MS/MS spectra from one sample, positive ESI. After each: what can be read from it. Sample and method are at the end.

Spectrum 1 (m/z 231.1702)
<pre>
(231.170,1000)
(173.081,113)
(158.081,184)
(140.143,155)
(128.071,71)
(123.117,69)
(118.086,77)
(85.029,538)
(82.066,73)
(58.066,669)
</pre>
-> Best ion formula, uncertain: C11H23N2O3+. Estimated probability 0.59. Eluted at 101 s.
Fragment ions: 231.170 C11H23N2O3+ precursor; 158.081 C7H12NO3+ (C4H11N lost); 140.143 C9H18N+ (C2H5NO3 lost); 128.071 C6H10NO2+ (C5H13NO lost); 123.117 C9H15+ (C2H8N2O3 lost); 118.086 C5H12NO2+ (C6H11NO lost); 85.029 C4H5O2+ (C7H18N2O lost); 82.066 C5H8N+ (C6H15NO3 lost); 58.066 C3H8N+ (C8H15NO3 lost)

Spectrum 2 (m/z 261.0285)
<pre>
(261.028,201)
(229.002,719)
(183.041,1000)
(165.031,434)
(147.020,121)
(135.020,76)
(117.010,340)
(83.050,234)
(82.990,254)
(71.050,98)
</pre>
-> Probably not a sample metabolite as such: calcium adduct ion, CaC8H13O7+. Estimated probability 0.67. Eluted at 105 s.

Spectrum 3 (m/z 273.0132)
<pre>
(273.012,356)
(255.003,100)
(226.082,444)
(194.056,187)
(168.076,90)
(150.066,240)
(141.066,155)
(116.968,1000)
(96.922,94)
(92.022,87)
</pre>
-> Likely inorganic or metal-containing ion. A better scan would help confirm this. Estimated probability 0.78. Eluted at 95 s.

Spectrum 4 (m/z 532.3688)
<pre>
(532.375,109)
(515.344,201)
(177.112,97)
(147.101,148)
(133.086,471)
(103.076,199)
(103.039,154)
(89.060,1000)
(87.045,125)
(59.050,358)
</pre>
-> C24H54NO11+; most likely C24H50O11 as [M+NH4]+. No structure assigned. Likely class: Organooxygen compounds. Estimated probability 0.87. Eluted at 107 s.
Fragment ions: 532.375 C24H54NO11+ precursor; 515.344 C24H51O11+ (NH3 lost); 177.112 C8H17O4+; 147.101 C7H15O3+; 133.086 C6H13O3+; 103.076 C5H11O2+; 103.039 C4H7O3+; 89.060 C4H9O2+; 87.045 C4H7O2+; 59.050 C3H7O+
Structure candidates for C24H50O11 [M+NH4]+, most likely first: COCCOCCOCCOCCOCCOCCOCCOCCOCCOCCOC(C)C, p=0.17; other, p=0.83

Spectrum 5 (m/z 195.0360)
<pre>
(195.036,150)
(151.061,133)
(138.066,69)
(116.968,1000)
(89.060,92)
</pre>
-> Likely inorganic or metal-containing ion. Estimated probability 0.80. Eluted at 104 s.

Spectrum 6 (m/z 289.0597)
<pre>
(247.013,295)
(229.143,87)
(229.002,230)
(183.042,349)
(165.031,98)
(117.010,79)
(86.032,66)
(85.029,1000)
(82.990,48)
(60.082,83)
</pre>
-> Precursor loses C3H6 to 247.013. Fragments with one fitting formula: 85.029 C4H5O2+. Possible markers: 85.029 (the acylcarnitine marker). Eluted at 101 s.

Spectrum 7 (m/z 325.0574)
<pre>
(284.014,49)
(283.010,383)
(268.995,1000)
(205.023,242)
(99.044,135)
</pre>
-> Precursor loses C3H6 to 283.010. Fragments with one fitting formula: 99.044 C5H7O2+. Eluted at 105 s.

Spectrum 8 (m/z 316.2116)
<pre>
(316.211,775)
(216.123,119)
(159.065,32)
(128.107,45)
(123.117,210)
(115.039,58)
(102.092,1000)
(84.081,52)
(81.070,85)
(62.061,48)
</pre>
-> C16H30NO5+; most likely C16H29NO5 as [M+H]+. No structure assigned. Estimated probability 0.90. Eluted at 99 s.
Fragment ions: 316.211 C16H30NO5+ precursor; 216.123 C10H18NO4+ (C6H12O lost); 128.107 C7H14NO+ (C9H16O4 lost); 123.117 C9H15+ (C7H15NO5 lost); 115.039 C5H7O3+; 102.092 C5H12NO+; 84.081 C5H10N+; 81.070 C6H9+; 62.061 C2H8NO+
Structure candidates for C16H29NO5 [M+H]+, most likely first: COC(=O)CCC(=O)OCCN1C(C)(C)CC(O)CC1(C)C, p=0.11; CC1(C)CC(OC(=O)CCCC(=O)O)CC(C)(C)N1CCO (in silico), p=0.03; COC(=O)CCC(=O)OC1CC(C)(C)N(CCO)C(C)(C)C1 (in silico), p=0.03; other, p=0.83

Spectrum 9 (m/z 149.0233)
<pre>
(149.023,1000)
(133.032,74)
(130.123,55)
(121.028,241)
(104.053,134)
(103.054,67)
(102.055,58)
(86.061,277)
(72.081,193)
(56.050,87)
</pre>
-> Ion formula C8H5O3+; adduct and structure open. Eluted at 102 s.

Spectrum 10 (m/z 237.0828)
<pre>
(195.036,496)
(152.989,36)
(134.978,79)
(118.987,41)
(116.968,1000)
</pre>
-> Probably not a sample metabolite as such: calcium adduct ion, CaC8H21O3S+. Estimated probability 0.93. Eluted at 104 s.

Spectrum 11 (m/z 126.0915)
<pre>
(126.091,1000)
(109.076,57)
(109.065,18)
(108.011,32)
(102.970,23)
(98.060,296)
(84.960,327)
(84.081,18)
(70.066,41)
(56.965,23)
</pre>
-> Ion formula C7H12NO+; adduct and structure open. Possibly formed in the source. Eluted at 100 s.

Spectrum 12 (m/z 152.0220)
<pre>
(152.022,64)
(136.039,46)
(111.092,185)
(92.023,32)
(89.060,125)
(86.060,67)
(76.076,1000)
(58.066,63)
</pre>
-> Fragments with one fitting formula: 89.060 C4H9O2+. Eluted at 106 s.

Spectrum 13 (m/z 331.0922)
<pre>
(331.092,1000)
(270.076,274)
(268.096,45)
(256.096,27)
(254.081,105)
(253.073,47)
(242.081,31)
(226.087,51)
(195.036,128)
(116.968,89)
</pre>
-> C16H15N2O6+; most likely C16H14N2O6 as [M+H]+. No structure assigned. Eluted at 98 s.

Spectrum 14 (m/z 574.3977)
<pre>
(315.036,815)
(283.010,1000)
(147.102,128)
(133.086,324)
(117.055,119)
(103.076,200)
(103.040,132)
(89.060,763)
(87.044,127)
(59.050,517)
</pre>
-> Fragments with one fitting formula: 147.102 C7H15O3+, 133.086 C6H13O3+, 117.055 C5H9O3+, 103.076 C5H11O2+, 103.040 C4H7O3+, 89.060 C4H9O2+, 87.044 C4H7O2+. Possible markers: 133.086 (polyethylene glycol unit), 89.060 (polyethylene glycol unit). Eluted at 103 s.

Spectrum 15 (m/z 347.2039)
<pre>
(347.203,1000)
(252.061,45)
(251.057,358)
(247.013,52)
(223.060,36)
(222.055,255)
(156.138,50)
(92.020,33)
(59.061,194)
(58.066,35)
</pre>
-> Best ion formula, uncertain: C15H32NaO7+. This ion alone may not settle the call. Eluted at 103 s.

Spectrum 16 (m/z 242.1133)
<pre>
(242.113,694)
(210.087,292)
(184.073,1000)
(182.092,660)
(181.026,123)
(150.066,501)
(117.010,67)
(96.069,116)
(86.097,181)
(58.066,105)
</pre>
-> Precursor loses CH4O to 210.087, C2H4O2 to 182.092. Ranked ion formulas (unconfirmed): C10H16N3O4+ (score 0.62, explains 60%). If right, neutral C10H15N3O4, [M+H]+. Assuming C10H16N3O4+: fragment formulas: 210.087 C9H12N3O3+, 182.092 C8H12N3O2+, 150.066 C7H8N3O+, 86.097 C5H12N+, 58.066 C3H8N+. Eluted at 101 s.

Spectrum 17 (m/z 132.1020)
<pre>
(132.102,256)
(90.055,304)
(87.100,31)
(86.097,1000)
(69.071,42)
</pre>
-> [M+H]+ of C6H13NO2; a weak lead is Leucine, CC(C)CC(N)C(=O)O or something close to it. Estimated probability 0.55. Eluted at 100 s.
Fragment ions: 132.102 C6H14NO2+ precursor; 90.055 C3H8NO2+ (C3H6 lost); 86.097 C5H12N+ (CH2O2 lost); 69.071 C5H9+ (CH5NO2 lost)
Structure candidates for C6H13NO2 [M+H]+, most likely first: Leucine, CC(C)CC(N)C(=O)O, p=0.55; Isoleucine, CCC(C)C(N)C(=O)O, p=0.06; other, p=0.39

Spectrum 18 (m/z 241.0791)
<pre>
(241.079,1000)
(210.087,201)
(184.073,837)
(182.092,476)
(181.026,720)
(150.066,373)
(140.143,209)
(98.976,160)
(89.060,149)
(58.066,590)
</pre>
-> Fragments with one fitting formula: 89.060 C4H9O2+. Possible markers: 89.060 (polyethylene glycol unit). Eluted at 107 s.

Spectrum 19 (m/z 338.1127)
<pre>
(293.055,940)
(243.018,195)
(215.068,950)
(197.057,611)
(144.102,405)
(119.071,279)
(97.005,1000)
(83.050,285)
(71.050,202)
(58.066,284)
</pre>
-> Precursor loses C2H7N to 293.055. Fragments with one fitting formula: 119.071 C5H11O3+, 83.050 C5H7O+. Eluted at 100 s.

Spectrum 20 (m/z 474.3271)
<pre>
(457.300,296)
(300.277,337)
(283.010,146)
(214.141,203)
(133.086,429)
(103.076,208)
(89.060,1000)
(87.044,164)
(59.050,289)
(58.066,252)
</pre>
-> Best ion formula, uncertain: C21H48NO10+. Estimated probability 0.78. Eluted at 106 s.
Fragment ions: 133.086 C6H13O3+; 103.076 C5H11O2+; 89.060 C4H9O2+; 87.044 C4H7O2+; 59.050 C3H7O+

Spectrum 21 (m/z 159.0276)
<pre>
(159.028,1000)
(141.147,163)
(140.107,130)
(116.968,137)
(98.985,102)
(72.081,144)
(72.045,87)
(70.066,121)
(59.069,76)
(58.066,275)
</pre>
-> Not annotated. Eluted at 98 s.

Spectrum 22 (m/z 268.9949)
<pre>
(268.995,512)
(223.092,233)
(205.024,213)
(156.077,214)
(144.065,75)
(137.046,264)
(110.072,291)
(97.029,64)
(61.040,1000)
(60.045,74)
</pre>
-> Ion formula C5H12NaO7P2+; adduct and structure open. This ion alone may not settle the call. Much of the strong signal is not assigned to this ion. Eluted at 95 s.

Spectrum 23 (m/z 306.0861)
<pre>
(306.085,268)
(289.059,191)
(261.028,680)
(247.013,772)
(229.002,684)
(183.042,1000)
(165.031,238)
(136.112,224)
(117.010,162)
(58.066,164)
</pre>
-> Precursor loses C2H7N to 261.028, C3H9N to 247.013. Eluted at 106 s.

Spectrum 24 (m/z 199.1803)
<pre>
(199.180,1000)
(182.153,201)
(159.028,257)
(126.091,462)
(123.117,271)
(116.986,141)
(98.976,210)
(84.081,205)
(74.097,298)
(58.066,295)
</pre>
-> C11H23N2O+; most likely C11H22N2O as [M+H]+. No structure assigned. Estimated probability 0.83. Eluted at 106 s.
Fragment ions: 199.180 C11H23N2O+ precursor; 182.153 C11H20NO+ (NH3 lost); 126.091 C7H12NO+ (C4H11N lost); 123.117 C9H15+ (C2H8N2O lost); 84.081 C5H10N+ (C6H13NO lost); 74.097 C4H12N+ (C7H11NO lost); 58.066 C3H8N+ (C8H15NO lost)
Structure candidates for C11H22N2O [M+H]+, most likely first: N-(2,2,6,6-tetramethylpiperidin-4-yl)acetamide, CC(=O)NC1CC(C)(C)NC(C)(C)C1, p=0.41; other, p=0.59

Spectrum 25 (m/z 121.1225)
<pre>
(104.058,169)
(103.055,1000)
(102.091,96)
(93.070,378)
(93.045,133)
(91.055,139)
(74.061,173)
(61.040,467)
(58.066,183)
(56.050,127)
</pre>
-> Not annotated. Eluted at 102 s.

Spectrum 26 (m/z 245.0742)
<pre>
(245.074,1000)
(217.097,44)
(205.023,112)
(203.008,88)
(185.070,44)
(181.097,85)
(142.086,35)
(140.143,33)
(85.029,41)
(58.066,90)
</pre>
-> Ion formula C7H14N2NaO6+; adduct and structure open. This ion alone may not settle the call. Eluted at 105 s.

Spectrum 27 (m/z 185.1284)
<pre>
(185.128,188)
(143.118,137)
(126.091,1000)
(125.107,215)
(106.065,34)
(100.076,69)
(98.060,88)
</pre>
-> Likely N-[3-(2-oxopyrrolidin-1-yl)propyl]acetamide, CC(=O)NCCCN1CCCC1=O (C9H16N2O2, [M+H]+). Likely class: Pyrrolidines. Estimated probability 0.77. Eluted at 99 s.
Fragment ions: 185.128 C9H17N2O2+ precursor; 143.118 C7H15N2O+ (C2H2O lost); 126.091 C7H12NO+ (*CCCN1CCCC1=O); 125.107 C7H13N2+ (C2H4O2 lost); 100.076 C5H10NO+ (C4H7NO lost); 98.060 C5H8NO+ (C4H9NO lost)
Structure candidates for C9H16N2O2 [M+H]+, most likely first: N-[3-(2-oxopyrrolidin-1-yl)propyl]acetamide, CC(=O)NCCCN1CCCC1=O, p=0.77; other, p=0.23

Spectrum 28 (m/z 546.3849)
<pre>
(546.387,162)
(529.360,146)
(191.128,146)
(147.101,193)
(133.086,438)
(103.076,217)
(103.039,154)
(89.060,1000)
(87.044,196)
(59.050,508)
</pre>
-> Best ion formula, uncertain: C25H56NO11+. Likely class: Organooxygen compounds. Estimated probability 0.61. Eluted at 102 s.
Fragment ions: 546.387 C25H56NO11+ precursor; 529.360 C25H53O11+ (NH3 lost); 191.128 C9H19O4+; 147.101 C7H15O3+; 133.086 C6H13O3+; 103.076 C5H11O2+; 103.039 C4H7O3+; 89.060 C4H9O2+; 87.044 C4H7O2+; 59.050 C3H7O+
Structure candidates for C25H52O11 [M+NH4]+, most likely first: CCCCOCCOCCOCCOCCOCCOCCOCCOCCOCCOCCOC, p=0.24; other, p=0.76

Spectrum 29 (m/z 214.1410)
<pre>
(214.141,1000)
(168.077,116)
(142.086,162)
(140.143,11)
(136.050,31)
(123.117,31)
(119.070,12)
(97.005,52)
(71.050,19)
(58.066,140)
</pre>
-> Best ion formula, uncertain: C9H21NNaO3+. Estimated probability 0.54. Eluted at 107 s.
Fragment ions: 214.141 C9H21NNaO3+ precursor; 140.143 C9H18N+ (H3NaO3 lost); 123.117 C9H15+ (H6NNaO3 lost); 119.070 C5H11O3+ (C4H10NNa lost); 71.050 C4H7O+ (C5H14NNaO2 lost); 58.066 C3H8N+ (C6H13NaO3 lost)

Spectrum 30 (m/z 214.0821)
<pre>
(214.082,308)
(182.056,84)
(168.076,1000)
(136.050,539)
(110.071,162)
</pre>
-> Likely 3-(1H-imidazol-5-yl)-2-(methoxycarbonylamino)propanoic acid, COC(=O)NC(Cc1cnc[nH]1)C(=O)O (C8H11N3O4, [M+H]+). Likely class: Carboxylic acids and derivatives. Estimated probability 0.75. Eluted at 96 s.
Fragment ions: 214.082 C8H12N3O4+ precursor; 182.056 C7H8N3O3+ (CH4O lost); 168.076 C7H10N3O2+ (CH2O2 lost); 136.050 C6H6N3O+ (C2H6O3 lost); 110.071 C5H8N3+ histidine immonium
Structure candidates for C8H11N3O4 [M+H]+, most likely first: 3-(1H-imidazol-5-yl)-2-(methoxycarbonylamino)propanoic acid, COC(=O)NC(Cc1cnc[nH]1)C(=O)O, p=0.75; other, p=0.25

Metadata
Source: Homo sapiens
Acquired on: Q-Exactive MS
Study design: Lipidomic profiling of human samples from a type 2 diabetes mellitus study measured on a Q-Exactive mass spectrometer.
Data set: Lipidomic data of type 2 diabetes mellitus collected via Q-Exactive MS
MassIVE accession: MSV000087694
